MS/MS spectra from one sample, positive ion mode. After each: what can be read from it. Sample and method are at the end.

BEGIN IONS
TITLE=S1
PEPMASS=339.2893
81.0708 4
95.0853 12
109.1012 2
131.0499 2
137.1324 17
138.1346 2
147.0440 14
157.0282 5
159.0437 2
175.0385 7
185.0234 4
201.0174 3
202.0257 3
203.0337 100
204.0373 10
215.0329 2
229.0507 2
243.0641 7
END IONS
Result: Ion formula probably C21H39O3+. This ion alone may not settle the call. Some main peaks are unassigned, so the spectrum may be mixed. It comes off at 7.6 min.

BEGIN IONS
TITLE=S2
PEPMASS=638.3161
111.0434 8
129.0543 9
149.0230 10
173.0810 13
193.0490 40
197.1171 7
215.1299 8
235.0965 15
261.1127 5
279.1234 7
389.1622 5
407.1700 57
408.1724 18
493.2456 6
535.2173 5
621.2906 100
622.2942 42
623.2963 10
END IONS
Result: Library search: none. No confident formula. Low-mass fragments fit 173.0810 C8H13O4+, 129.0543 C6H9O3+. It comes off at 7.7 min.

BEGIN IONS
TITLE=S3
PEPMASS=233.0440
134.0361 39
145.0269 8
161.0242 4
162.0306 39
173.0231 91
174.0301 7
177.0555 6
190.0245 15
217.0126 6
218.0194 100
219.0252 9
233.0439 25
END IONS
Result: Likely formula C12H8O5 ([M+H]+, ion C12H9O5+). Likely class: Coumarins and derivatives. It comes off at 7.9 min.
Candidates for C12H8O5 [M+H]+, with the chance of each: 0.05 8-Hydroxybergapten, COc1c2ccoc2c(O)c2oc(=O)ccc12; 0.05 5-Hydroxyxanthotoxin, COc1c2occc2c(O)c2ccc(=O)oc12; 0.03 6-hydroxy-5-methoxyfuro[2,3-h]chromen-2-one, COc1c(O)c2occc2c2oc(=O)ccc12 (in silico); 0.87 none of these
Annotated peaks: 233.0439 C12H9O5+ precursor; 162.0306 C9H6O3+•; 134.0361 C8H6O2+•

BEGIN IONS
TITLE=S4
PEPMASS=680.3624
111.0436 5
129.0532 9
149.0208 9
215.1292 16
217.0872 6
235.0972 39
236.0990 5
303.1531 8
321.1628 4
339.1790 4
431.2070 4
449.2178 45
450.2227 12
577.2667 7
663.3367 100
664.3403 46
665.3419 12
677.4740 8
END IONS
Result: Ion formula probably C35H54NO12+. It comes off at 8.4 min.
Annotated peaks: 663.3367 C35H51O12+; 449.2178 C24H33O8+; 431.2070 C24H31O7+; 321.1628 C25H21+; 235.0972 C13H15O4+; 111.0436 C6H7O2+

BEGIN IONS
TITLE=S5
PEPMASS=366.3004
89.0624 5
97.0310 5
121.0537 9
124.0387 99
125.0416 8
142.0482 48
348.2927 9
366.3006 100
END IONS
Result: Ion formula probably C22H40NO3+. This ion alone may not settle the call. It comes off at 8.5 min.

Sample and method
Source given for the study: food metagenome
Acquired on: maXis
Material: Salsa_NFS
Food category: food_source_plant
Setting: solid material, frozen
Extract: ethanol-water (19:1)
Method: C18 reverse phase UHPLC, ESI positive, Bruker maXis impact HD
Title: GFOP - Food - Beverage - Data set 1
Accession: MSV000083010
